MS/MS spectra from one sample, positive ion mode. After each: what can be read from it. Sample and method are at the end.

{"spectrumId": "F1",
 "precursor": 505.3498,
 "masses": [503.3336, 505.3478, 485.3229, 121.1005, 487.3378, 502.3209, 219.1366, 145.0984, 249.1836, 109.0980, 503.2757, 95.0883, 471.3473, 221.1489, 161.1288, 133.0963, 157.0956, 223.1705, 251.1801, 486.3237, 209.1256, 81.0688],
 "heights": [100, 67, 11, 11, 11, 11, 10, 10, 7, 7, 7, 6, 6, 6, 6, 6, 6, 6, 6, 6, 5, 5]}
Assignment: Ion formula probably C30H49O6+. This scan alone may not settle the call. Eluted at 6.7 min.

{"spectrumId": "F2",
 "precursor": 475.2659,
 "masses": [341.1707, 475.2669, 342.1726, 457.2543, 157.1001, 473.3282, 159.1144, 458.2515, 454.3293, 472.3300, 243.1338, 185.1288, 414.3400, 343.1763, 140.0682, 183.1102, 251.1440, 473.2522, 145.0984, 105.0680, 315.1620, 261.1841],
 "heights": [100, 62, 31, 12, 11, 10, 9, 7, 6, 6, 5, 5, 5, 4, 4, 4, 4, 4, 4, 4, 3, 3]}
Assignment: Ion C25H40NaO7+, likely [M+Na]+ of C25H40O7; structure open. Estimated probability 0.71. Eluted at 5.0 min.
Annotated peaks: 157.1001 C12H13+ | 251.1440 C11H23O6+ | 341.1707 C19H26NaO4+ | 457.2543 C25H38NaO6+ | 475.2669 C25H40NaO7+ precursor
Structure candidates for C25H40O7 [M+Na]+, most likely first: CCC(C)(C)C(=O)OC1CC(CO)C=C2C=CC(C)C(CCC(O)CC(O)CC(=O)O)C21: 0.29 | CCC(C)(C)C(=O)OC1CC(C)C(O)C2=CC(O)C(C)C(CCC3CC(O)CC(=O)O3)C21: 0.22 | not listed: 0.49

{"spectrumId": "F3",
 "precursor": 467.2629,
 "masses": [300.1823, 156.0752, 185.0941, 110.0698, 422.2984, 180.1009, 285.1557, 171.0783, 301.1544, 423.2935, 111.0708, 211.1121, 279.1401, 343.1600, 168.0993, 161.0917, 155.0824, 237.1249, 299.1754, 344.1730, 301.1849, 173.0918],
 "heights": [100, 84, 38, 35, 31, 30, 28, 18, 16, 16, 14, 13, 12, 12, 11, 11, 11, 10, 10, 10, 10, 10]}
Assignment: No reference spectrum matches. Candidate ion formulas, none certain: C26H35N4O4+ (86% of fragment height). Eluted at 4.0 min.

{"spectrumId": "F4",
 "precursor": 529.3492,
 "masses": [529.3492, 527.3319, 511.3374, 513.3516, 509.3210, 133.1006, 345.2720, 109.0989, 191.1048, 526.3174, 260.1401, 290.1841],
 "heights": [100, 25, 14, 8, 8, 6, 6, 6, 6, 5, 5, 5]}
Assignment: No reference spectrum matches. Candidate ion formulas, none certain: C25H54O9P+ (100% of fragment height); C30H50NaO6+ (100% of fragment height); C27H49N2O8+ (100% of fragment height). Precursor loses H2O to 511.3374. Eluted at 6.5 min.

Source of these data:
Species: Homo sapiens
Acquired on: maXis
Preparation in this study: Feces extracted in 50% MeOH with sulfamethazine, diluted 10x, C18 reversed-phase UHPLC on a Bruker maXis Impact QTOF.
Sample metadata: extract: 50% methanol; method: C18 RP-UHPLC, Bruker maXis Impact; material: feces; clinical group: HIV infection with opioid and methamphetamine addiction; treatment: no buffer
Dataset: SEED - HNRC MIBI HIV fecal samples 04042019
